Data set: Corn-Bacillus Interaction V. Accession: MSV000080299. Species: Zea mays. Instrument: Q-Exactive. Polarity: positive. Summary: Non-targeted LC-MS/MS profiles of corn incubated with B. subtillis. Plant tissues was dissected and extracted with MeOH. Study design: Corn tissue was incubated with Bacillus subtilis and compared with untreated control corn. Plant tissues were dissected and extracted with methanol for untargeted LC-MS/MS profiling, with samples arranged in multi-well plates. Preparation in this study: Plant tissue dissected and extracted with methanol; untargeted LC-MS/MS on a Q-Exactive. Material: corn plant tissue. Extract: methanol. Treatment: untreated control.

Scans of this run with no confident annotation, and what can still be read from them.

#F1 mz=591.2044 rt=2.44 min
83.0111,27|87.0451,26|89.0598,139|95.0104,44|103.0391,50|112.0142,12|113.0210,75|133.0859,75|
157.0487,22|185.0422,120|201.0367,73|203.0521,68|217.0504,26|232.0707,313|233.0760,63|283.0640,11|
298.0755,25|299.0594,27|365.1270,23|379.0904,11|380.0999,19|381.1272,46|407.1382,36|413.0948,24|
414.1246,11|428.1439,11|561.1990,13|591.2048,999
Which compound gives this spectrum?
C27H36NaO13+; most likely C27H36O13 as [M+Na]+. No structure assigned. Estimated probability 0.96.
Peak formulas, by exact mass: 591.2048 = C27H36NaO13+ precursor | 299.0594 = C7H16NaO11+ | 232.0707 = C11H13NaO4+• | 217.0504 = C12H9O4+ | 203.0521 = C6H12NaO6+ | 201.0367 = C6H10NaO6+ | 185.0422 = C6H10NaO5+ | 157.0487 = C7H9O4+ | 133.0859 = C6H13O3+ | 113.0210 = C3H6NaO3+ | 103.0391 = C4H7O3+ | 95.0104 = C3H4NaO2+ | 89.0598 = C4H9O2+ | 87.0451 = C4H7O2+ | 83.0111 = C2H4NaO2+
Chance of each structure for C27H36O13 [M+Na]+: Citrusin B, COc1cc(C(O)C(CO)Oc2c(OC)cc(C=CCO)cc2OC)ccc1OC1OC(CO)C(O)C(O)C1O (0.06) | COc1cc(C(O)C(COC2OC(CO)C(O)C(O)C2O)Oc2c(OC)cc(C=CCO)cc2OC)ccc1O (0.05) | Guaiacylglycerol beta-sinapyl ether 7-O-glucoside, COc1cc(C(OC2OC(CO)C(O)C(O)C2O)C(CO)Oc2c(OC)cc(C=CCO)cc2OC)ccc1O (0.05) | something else (0.84)

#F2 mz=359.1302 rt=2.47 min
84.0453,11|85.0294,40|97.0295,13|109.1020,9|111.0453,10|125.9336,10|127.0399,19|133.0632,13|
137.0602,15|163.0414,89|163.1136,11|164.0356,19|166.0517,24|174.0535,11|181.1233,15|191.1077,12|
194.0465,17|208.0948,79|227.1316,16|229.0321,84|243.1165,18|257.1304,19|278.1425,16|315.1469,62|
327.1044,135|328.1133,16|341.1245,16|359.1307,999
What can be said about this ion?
C14H24NaO9+; most likely C14H24O9 as [M+Na]+. No structure assigned. This scan alone may not settle the call. Estimated probability 0.86.
Peak formulas, by exact mass: 359.1307 = C14H24NaO9+ precursor | 327.1044 = C13H20NaO8+ (loss of CH4O) | 229.0321 = C7H10NaO7+ | 191.1077 = C12H15O2+ | 181.1233 = C11H17O2+ | 137.0602 = C8H9O2+ | 133.0632 = C7H10NaO+ | 127.0399 = C6H7O3+ | 109.1020 = C8H13+ | 85.0294 = C4H5O2+

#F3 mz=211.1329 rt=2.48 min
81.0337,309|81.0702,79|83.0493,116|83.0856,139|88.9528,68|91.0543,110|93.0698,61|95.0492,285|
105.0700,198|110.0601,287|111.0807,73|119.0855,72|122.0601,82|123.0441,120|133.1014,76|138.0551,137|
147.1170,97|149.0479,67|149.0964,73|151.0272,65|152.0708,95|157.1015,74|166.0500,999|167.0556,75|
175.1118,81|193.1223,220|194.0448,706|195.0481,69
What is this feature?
The ion is C12H19O3+. Much of the strong signal is not assigned to this ion.

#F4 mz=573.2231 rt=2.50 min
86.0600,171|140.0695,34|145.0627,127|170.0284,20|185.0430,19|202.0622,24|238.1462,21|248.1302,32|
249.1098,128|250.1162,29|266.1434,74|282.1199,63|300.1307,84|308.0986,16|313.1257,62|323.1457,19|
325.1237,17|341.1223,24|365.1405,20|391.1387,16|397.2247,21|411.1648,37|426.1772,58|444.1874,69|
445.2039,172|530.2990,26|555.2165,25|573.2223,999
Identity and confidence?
By mass alone: 86.0600 C4H8NO+. Ranked ion formulas (unconfirmed): C24H37N4O10S+ 0.12. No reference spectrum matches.

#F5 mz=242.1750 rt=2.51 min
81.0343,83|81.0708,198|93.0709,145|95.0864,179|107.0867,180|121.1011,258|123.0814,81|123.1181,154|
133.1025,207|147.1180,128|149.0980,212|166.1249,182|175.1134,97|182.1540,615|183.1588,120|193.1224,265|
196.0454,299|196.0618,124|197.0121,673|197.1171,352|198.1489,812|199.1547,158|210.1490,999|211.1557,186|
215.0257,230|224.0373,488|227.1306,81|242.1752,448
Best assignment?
C13H24NO3+; most likely C13H23NO3 as [M+H]+. No structure assigned. Estimated probability 0.73.
Peak formulas, by exact mass: 242.1752 = C13H24NO3+ precursor | 210.1490 = C12H20NO2+ (loss of CH4O) | 198.1489 = C11H20NO2+ (loss of C2H4O) | 197.1171 = C11H17O3+ (loss of C2H7N) | 193.1224 = C12H17O2+ (loss of CH7NO) | 182.1540 = C11H20NO+ (loss of C2H4O2) | 123.0814 = C8H11O+ | 95.0864 = C7H11+ | 81.0708 = C6H9+ | 81.0343 = C5H5O+

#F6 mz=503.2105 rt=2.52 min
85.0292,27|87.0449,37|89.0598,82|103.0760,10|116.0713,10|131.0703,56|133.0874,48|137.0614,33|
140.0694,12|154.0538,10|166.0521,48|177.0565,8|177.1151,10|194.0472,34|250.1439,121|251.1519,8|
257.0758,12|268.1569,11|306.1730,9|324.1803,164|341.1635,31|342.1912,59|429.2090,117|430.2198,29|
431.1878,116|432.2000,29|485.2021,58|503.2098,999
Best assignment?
Mass differences fit C2H2O3 to 429.2090. By mass alone: 131.0703 C6H11O3+, 116.0713 C5H10NO2+, 103.0760 C5H11O2+, 89.0598 C4H9O2+, 85.0292 C4H5O2+. Possible markers: 89.0598 (polyethylene glycol unit). Ranked ion formulas (unconfirmed): C25H29F2N4O5+ 0.10. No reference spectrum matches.

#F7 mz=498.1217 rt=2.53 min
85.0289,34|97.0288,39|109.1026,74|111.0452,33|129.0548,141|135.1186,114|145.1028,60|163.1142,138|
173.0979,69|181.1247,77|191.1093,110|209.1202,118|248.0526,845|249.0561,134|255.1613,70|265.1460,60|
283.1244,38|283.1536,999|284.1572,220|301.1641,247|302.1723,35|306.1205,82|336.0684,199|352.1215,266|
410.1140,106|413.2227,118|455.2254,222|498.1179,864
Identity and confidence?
Mass differences fit C6H10O5 to 336.0684. By mass alone: 129.0548 C6H9O3+. Formula: undetermined. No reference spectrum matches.

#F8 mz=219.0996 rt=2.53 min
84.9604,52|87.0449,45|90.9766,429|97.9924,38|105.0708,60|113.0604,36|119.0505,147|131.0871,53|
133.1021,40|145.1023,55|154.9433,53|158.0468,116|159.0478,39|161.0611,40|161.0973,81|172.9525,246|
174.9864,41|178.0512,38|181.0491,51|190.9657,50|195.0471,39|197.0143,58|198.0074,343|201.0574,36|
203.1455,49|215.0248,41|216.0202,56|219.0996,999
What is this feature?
The ion is C11H16NaO3+. Another ion of the same compound would help confirm this.

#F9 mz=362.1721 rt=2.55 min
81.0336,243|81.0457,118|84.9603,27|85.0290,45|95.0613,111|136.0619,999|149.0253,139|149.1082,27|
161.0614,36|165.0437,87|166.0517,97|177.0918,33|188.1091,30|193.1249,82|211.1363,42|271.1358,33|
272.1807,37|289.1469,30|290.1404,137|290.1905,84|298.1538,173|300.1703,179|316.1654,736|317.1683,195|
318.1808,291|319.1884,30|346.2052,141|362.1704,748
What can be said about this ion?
Mass differences fit CH2O2 to 316.1654. By mass alone: 136.0619 C5H6N5+, 81.0336 C5H5O+. Possible markers: 136.0619 (protonated adenine). Formula: undetermined. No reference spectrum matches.

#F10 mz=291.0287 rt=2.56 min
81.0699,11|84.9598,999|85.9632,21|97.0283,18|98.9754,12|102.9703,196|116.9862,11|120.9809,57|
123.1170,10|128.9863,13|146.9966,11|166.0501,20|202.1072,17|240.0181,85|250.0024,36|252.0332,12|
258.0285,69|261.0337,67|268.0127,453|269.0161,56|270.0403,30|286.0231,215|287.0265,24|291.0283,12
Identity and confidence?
Likely calcium adduct ion: CaC11H11N2O5+. Estimated probability 0.65.

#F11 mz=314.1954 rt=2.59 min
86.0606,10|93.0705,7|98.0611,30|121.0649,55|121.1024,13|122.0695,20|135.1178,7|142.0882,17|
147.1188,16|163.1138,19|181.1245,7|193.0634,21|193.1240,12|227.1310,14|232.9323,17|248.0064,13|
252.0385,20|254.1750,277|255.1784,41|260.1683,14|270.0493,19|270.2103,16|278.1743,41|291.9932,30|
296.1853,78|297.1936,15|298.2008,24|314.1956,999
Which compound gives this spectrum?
Tentative composition C16H28NO5+. This scan alone may not settle the call. Estimated probability 0.62.
Peak formulas, by exact mass: 314.1956 = C16H28NO5+ precursor | 296.1853 = C16H26NO4+ (loss of H2O) | 278.1743 = C16H24NO3+ (loss of 2 H2O) | 254.1750 = C14H24NO3+ (loss of C2H4O2) | 121.0649 = C8H9O+

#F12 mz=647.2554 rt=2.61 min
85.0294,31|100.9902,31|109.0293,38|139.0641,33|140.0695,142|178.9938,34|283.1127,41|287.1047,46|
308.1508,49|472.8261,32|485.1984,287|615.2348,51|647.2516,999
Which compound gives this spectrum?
Tentative composition C27H44NaO16+. This scan alone may not settle the call. Estimated probability 0.60.
Peak formulas, by exact mass: 647.2516 = C27H44NaO16+ precursor | 485.1984 = C21H34NaO11+ | 283.1127 = C21H15O+ | 109.0293 = C6H5O2+ | 85.0294 = C4H5O2+

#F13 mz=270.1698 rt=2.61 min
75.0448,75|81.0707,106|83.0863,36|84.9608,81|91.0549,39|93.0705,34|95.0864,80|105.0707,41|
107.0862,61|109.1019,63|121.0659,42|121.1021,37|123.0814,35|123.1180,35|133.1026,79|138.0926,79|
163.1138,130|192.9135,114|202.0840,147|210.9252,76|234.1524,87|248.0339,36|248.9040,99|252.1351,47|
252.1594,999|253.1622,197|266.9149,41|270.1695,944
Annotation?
C14H24NO4+; most likely C14H23NO4 as [M+H]+. No structure assigned. Estimated probability 0.78.
Peak formulas, by exact mass: 270.1695 = C14H24NO4+ precursor | 252.1594 = C14H22NO3+ (loss of H2O) | 109.1019 = C8H13+ | 107.0862 = C8H11+ | 105.0707 = C8H9+ | 95.0864 = C7H11+ | 81.0707 = C6H9+ | 75.0448 = C3H7O2+

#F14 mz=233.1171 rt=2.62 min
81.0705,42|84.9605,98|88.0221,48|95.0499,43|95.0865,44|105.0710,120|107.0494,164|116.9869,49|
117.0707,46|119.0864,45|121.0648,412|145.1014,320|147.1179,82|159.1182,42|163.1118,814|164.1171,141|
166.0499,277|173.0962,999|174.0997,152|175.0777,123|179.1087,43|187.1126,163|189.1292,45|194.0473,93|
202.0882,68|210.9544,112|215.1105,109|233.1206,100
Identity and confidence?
Tentative composition C14H17O3+. Possibly formed in the source. Estimated probability 0.87.
Peak formulas, by exact mass: 187.1126 = C13H15O+ (loss of CH2O2) | 173.0962 = C12H13O+ (loss of C2H4O2) | 163.1118 = C11H15O+ (loss of C3H2O2) | 145.1014 = C11H13+ (loss of C3H4O3) | 121.0648 = C8H9O+ | 119.0864 = C9H11+ | 117.0707 = C9H9+ | 107.0494 = C7H7O+ | 95.0865 = C7H11+ | 95.0499 = C6H7O+ | 81.0705 = C6H9+

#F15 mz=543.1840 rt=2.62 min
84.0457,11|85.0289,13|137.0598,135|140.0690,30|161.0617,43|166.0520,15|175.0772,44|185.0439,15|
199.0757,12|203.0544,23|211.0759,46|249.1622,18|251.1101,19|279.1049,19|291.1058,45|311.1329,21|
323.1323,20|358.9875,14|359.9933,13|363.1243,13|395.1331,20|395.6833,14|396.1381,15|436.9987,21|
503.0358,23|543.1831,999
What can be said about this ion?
C26H32NaO11+; most likely C26H32O11 as [M+Na]+. No structure assigned. This scan alone may not settle the call. Estimated probability 0.73.
Peak formulas, by exact mass: 543.1831 = C26H32NaO11+ precursor | 396.1381 = C17H25NaO9+• | 311.1329 = C12H23O9+ | 291.1058 = C10H20NaO8+ | 279.1049 = C9H20NaO8+ | 211.0759 = C14H11O2+ | 203.0544 = C8H11O6+ | 199.0757 = C13H11O2+ | 185.0439 = C8H9O5+ | 137.0598 = C8H9O2+ | 85.0289 = C4H5O2+

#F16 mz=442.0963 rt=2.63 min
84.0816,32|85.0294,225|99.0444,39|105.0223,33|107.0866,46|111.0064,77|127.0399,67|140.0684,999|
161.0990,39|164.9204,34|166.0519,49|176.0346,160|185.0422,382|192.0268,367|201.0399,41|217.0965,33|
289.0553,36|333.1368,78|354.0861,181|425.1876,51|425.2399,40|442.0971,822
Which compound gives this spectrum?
Tentative composition C16H21NNaO12+. Estimated probability 0.59.
Peak formulas, by exact mass: 442.0971 = C16H21NNaO12+ precursor | 201.0399 = C8H9O6+ | 192.0268 = C7H7NNaO4+ | 185.0422 = C6H10NaO5+ | 176.0346 = C9H6NO3+ | 140.0684 = C5H11NNaO2+ | 127.0399 = C6H7O3+ | 85.0294 = C4H5O2+

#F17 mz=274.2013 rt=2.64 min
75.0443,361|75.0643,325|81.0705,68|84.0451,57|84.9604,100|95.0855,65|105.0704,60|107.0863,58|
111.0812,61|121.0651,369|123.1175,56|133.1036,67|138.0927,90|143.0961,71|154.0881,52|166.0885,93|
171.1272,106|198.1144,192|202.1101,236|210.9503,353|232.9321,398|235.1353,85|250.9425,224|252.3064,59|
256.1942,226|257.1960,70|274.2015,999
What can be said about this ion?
Tentative composition C14H28NO4+.

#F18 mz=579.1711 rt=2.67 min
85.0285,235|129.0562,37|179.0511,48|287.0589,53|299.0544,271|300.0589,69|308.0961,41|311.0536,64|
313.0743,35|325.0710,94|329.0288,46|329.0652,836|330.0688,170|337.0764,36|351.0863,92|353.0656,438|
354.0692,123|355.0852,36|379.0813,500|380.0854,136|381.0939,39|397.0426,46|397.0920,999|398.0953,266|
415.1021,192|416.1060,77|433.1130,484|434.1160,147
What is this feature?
Tentatively CC1OC(OC2C(c3c(O)cc4oc(-c5ccc(O)c(O)c5)cc(=O)c4c3O)OC(C)C(O)C2O)C(O)C(O)C1O or a related isomer (C27H30O14, [M+H]+). Likely class: Flavonoids. Estimated probability 0.51.
Peak formulas, by exact mass: 433.1130 = C21H21O10+ | 415.1021 = C21H19O9+ | 397.0920 = C21H17O8+ | 353.0656 = C19H13O7+ | 351.0863 = C20H15O6+ | 329.0652 = C17H13O7+ | 329.0288 = C16H9O8+ | 325.0710 = C18H13O6+ | 311.0536 = C17H11O6+ | 299.0544 = C16H11O6+ | 85.0285 = C4H5O2+
Chance of each structure for C27H30O14 [M+H]+: CC1OC(OC2C(c3c(O)cc4oc(-c5ccc(O)c(O)c5)cc(=O)c4c3O)OC(C)C(O)C2O)C(O)C(O)C1O (0.11) | something else (0.89)

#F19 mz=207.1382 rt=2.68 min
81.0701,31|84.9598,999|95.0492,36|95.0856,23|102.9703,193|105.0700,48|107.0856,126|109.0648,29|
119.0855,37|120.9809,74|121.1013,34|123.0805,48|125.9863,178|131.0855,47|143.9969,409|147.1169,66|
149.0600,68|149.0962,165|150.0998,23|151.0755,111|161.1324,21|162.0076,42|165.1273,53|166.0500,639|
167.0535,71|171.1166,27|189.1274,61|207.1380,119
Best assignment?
The ion is C13H19O2+. This scan alone may not settle the call. Much of the strong signal is not assigned to this ion.
